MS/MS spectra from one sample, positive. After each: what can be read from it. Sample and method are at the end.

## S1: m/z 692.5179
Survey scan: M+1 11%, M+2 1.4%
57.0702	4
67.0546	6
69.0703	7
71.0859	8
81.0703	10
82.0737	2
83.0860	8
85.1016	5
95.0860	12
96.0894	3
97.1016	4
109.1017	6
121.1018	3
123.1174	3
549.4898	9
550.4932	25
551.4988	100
Low-mass fragments fit 109.1017 C8H13+, 95.0860 C7H11+, 85.1016 C6H13+, 83.0860 C6H11+, 81.0703 C6H9+, 71.0859 C5H11+, 69.0703 C5H9+, 67.0546 C5H7+. RT = 640 s Collision energy 35.

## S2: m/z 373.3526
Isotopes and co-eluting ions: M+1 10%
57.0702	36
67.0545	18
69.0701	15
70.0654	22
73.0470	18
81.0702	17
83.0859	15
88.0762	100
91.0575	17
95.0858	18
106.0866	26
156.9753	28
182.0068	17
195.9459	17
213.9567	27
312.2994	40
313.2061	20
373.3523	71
Low-mass fragments fit 106.0866 C4H12NO2+, 95.0858 C7H11+, 88.0762 C4H10NO+, 83.0859 C6H11+, 81.0702 C6H9+, 70.0654 C4H8N+, 69.0701 C5H9+, 67.0545 C5H7+, 57.0702 C4H9+. RT = 640 s Collision energy 35.

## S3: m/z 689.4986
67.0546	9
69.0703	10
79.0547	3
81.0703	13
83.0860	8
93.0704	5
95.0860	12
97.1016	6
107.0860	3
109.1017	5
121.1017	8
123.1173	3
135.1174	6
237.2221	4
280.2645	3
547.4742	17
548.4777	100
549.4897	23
Low-mass fragments fit 135.1174 C10H15+, 121.1017 C9H13+, 97.1016 C7H13+, 95.0860 C7H11+, 83.0860 C6H11+, 81.0703 C6H9+, 69.0703 C5H9+, 67.0546 C5H7+. RT = 640 s Collision energy 35.

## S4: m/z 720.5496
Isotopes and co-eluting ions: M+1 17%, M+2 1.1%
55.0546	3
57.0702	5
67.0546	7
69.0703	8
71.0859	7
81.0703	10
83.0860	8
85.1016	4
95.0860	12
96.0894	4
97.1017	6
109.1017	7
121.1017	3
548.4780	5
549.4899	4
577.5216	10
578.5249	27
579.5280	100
Low-mass fragments fit 109.1017 C8H13+, 97.1017 C7H13+, 95.0860 C7H11+, 83.0860 C6H11+, 81.0703 C6H9+, 71.0859 C5H11+, 69.0703 C5H9+, 67.0546 C5H7+, 57.0702 C4H9+. RT = 640 s Collision energy 35.

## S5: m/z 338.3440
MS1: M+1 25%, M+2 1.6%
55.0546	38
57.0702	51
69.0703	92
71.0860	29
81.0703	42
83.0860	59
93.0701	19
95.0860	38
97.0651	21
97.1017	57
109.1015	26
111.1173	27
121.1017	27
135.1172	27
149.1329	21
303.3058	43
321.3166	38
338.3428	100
Low-mass fragments fit 135.1172 C10H15+, 121.1017 C9H13+, 111.1173 C8H15+, 109.1015 C8H13+, 97.1017 C7H13+, 97.0651 C6H9O+, 95.0860 C7H11+, 93.0701 C7H9+, 83.0860 C6H11+, 81.0703 C6H9+, 71.0860 C5H11+, 69.0703 C5H9+, 57.0702 C4H9+, 55.0546 C4H7+. RT = 640 s Collision energy 35.

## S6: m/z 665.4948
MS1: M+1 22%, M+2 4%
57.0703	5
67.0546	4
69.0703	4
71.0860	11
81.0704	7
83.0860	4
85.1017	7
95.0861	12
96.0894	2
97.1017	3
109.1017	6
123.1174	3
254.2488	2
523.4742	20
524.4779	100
The ion is C35H71NO8P+. What was isolated is the M+1 isotope of that ion. RT = 641 s Collision energy 35.

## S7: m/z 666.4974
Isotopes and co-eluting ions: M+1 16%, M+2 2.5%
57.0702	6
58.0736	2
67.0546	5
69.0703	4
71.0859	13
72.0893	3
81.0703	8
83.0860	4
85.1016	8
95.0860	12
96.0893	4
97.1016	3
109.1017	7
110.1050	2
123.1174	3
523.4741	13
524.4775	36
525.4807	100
Best ion formula, uncertain: C35H71NO8P+. What was isolated is the M+2 isotope of that ion. Estimated probability 0.74. RT = 641 s Collision energy 35.

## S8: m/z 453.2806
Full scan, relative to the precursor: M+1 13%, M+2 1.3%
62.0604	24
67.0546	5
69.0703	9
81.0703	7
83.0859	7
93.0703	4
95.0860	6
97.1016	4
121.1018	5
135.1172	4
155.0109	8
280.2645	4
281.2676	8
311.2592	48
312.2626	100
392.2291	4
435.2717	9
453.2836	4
The ion is C21H43NO7P+. What was isolated is the M+1 isotope of that ion. RT = 641 s Collision energy 35.

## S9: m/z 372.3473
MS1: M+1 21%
57.0702	37	C4H9+
69.0703	18	C5H9+
70.0654	18	C4H8N+
73.0471	40
81.0702	18	C6H9+
88.0761	100	C4H10NO+
91.0577	29
95.0858	21	C7H11+
106.0865	25	C4H12NO2+
156.9752	24
182.0068	20
213.9571	25
226.9408	19
286.0111	20
309.1516	16
311.2959	40	C20H39O2+ (loss of C2H7NO)
356.0727	16
372.3479	61	precursor
Ion C22H46NO3+, likely [M+H]+ of C22H45NO3; structure open. Estimated probability 0.82. RT = 642 s Collision energy 35.
Chance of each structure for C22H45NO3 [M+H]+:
N,N-bis(2-hydroxyethyl)octadecanamide, CCCCCCCCCCCCCCCCCC(=O)N(CCO)CCO (0.24)
none of these (0.76)

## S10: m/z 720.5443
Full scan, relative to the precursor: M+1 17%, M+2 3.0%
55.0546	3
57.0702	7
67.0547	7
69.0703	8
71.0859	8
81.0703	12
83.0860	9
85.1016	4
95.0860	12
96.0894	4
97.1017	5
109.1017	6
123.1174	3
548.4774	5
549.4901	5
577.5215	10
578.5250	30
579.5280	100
Neutral losses: C2H8NO4P to 579.5280. Low-mass fragments fit 109.1017 C8H13+, 97.1017 C7H13+, 95.0860 C7H11+, 83.0860 C6H11+, 81.0703 C6H9+, 71.0859 C5H11+, 69.0703 C5H9+, 67.0547 C5H7+, 57.0702 C4H9+. RT = 643 s Collision energy 35.

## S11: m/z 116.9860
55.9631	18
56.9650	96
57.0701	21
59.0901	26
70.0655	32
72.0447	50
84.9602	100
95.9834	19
Likely inorganic or metal-containing ion. A better scan would help confirm this. Estimated probability 0.78. RT = 643 s Collision energy 35.

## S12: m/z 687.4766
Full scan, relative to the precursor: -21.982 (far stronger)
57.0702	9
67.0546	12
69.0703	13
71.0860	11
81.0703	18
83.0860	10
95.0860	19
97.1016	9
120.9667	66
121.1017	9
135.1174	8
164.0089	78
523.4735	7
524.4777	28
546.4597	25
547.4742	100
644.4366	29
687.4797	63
Likely the lipid PE 30:0 (C35H70NO8P, [M+Na]+). What was isolated is the M+1 isotope of that ion. Estimated probability 0.90. RT = 644 s Collision energy 35.

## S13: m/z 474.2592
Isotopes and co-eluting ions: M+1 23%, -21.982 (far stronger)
67.9316	6
74.0966	7	C4H12N+
91.8912	8
120.9664	13
129.0690	6
177.1135	7	C8H17O4+
208.0212	8
311.2587	30	C19H35O3+
339.0669	7
348.2345	9
392.8692	8
413.2074	24	C19H35NaO6P+ (loss of C2H7NO)
431.2183	100	C19H37NaO7P+ (loss of C2H5N)
474.2612	46	precursor
Tentatively the lipid LPE 16:1 (C21H42NO7P, [M+Na]+). Estimated probability 0.51. RT = 644 s Collision energy 35.

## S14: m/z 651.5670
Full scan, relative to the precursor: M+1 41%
57.0701	3
70.0656	53	C4H8N+
81.0701	6	C6H9+
83.0858	3
95.0858	6	C7H11+
97.0763	3
109.1014	4
115.0871	100	C5H11N2O+
116.0712	11	C5H10NO2+
141.0663	3
263.2374	4
359.3070	7
377.3177	34	C23H41N2O2+
378.3014	6	C23H40NO3+
395.3286	17	C23H43N2O3+
510.4611	9
633.5605	8	C39H73N2O4+ (loss of H2O)
651.5698	87	precursor
[M+H]+ of C39H74N2O5; a weak lead is CCCCCCCCC=CCCCCCCCCCCCC(=O)OC(CCCCC)CCCCCC(=O)NC(CCCN)C(=O)O or something close to it. Estimated probability 0.52. RT = 645 s Collision energy 35.

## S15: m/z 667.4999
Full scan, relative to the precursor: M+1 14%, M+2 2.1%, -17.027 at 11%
57.0703	14	C4H9+
58.0736	5
67.0546	6	C5H7+
69.0703	6	C5H9+
71.0859	16	C5H11+
72.0892	5
81.0703	10	C6H9+
82.0737	4
83.0860	5	C6H11+
85.1017	8	C6H13+
95.0860	13	C7H11+
96.0893	7
97.1017	4	C7H13+
109.1017	7	C8H13+
523.4739	7	C33H63O4+
524.4777	32
525.4808	47
526.4837	100	C32H64NO4+
Best ion formula, uncertain: C34H72N2O8P+. Another ion of the same compound would help confirm this. Estimated probability 0.76. RT = 645 s Collision energy 35.

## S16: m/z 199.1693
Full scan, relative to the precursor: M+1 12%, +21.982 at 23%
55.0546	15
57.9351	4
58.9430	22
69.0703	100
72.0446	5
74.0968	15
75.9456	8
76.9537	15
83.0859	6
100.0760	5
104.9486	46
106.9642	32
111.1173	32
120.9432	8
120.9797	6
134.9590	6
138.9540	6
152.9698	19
The ion is C12H23O2+. Much of the strong signal is not assigned to this ion. RT = 645 s Collision energy 35.

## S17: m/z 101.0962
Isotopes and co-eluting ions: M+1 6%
55.0545	7	C4H7+ (loss of C2H6O)
59.0495	100	C3H7O+ (loss of C3H6)
61.9750	3
66.0107	3
68.9120	3
69.0701	14	C5H9+ (loss of CH4O)
69.0721	2
91.8860	3
101.0964	13	precursor
Ion C6H13O+, likely [M+H]+ of C6H12O; structure open. Estimated probability 0.85. RT = 646 s Collision energy 35.
Chance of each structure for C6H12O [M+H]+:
Methyl isobutyl ketone, CC(=O)CC(C)C (0.30)
1-methoxypent-1-ene, CCCC=COC (0.21)
1-methoxy-3-methylbut-1-ene, COC=CC(C)C (0.07)
none of these (0.42)

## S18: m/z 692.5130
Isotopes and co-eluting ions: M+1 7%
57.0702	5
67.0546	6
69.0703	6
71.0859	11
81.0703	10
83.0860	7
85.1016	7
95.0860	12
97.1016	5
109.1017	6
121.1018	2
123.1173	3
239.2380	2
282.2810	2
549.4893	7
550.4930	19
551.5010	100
Low-mass fragments fit 109.1017 C8H13+, 95.0860 C7H11+, 85.1016 C6H13+, 83.0860 C6H11+, 81.0703 C6H9+, 71.0859 C5H11+, 69.0703 C5H9+, 67.0546 C5H7+. RT = 647 s Collision energy 35.

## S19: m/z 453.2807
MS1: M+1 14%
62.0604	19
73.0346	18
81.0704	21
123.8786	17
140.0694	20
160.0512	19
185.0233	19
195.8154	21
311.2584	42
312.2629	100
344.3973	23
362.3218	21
The ion is C21H43NO7P+. What was isolated is the M+1 isotope of that ion. RT = 648 s Collision energy 35.

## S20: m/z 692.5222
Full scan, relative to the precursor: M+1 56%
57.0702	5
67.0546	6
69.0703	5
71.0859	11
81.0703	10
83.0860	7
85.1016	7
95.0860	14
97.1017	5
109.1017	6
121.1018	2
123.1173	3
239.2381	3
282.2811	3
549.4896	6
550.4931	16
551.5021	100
The ion is C37H75NO8P+. RT = 649 s Collision energy 35.

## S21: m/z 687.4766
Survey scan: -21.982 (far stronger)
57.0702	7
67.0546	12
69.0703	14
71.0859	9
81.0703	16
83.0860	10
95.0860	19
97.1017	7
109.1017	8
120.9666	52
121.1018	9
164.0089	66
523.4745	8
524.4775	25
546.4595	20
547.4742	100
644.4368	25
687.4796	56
Likely the lipid PE 30:0 (C35H70NO8P, [M+Na]+). What was isolated is the M+1 isotope of that ion. Estimated probability 0.90. RT = 649 s Collision energy 35.

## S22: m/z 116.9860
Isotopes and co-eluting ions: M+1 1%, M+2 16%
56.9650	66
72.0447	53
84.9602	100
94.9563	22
Likely inorganic or metal-containing ion. A better scan would help confirm this. Estimated probability 0.78. RT = 649 s Collision energy 35.

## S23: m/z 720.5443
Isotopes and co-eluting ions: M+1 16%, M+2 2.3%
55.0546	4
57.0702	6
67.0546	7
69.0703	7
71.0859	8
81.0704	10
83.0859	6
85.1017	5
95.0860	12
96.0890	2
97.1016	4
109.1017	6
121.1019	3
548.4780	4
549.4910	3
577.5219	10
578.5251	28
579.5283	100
Best ion formula, uncertain: C39H77NO8P+. What was isolated is the M+2 isotope of that ion. Estimated probability 0.59. RT = 649 s Collision energy 35.

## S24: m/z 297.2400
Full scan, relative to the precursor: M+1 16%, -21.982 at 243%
67.0544	1	C5H7+
81.0700	1	C6H9+
246.2395	1
271.1338	2
297.2411	100	precursor
Ion C16H34NaO3+, likely [M+Na]+ of C16H34O3; structure open. Another ion of the same compound would help confirm this. Estimated probability 0.92. RT = 649 s Collision energy 35.

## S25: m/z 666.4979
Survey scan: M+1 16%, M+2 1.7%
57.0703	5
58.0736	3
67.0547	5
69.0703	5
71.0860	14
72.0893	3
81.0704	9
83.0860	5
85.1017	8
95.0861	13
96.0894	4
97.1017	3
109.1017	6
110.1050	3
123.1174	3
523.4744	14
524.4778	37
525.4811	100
Best ion formula, uncertain: C35H71NO8P+. Class: Glycerophospholipids. What was isolated is the M+2 isotope of that ion. Estimated probability 0.86. RT = 650 s Collision energy 35.

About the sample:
Organism or sample type: Vibrio cholerae
Instrument: Thermo Fusion Orbitrap
Method: rp pos
Strain: N16961 background
Material: bacterial cells
Sample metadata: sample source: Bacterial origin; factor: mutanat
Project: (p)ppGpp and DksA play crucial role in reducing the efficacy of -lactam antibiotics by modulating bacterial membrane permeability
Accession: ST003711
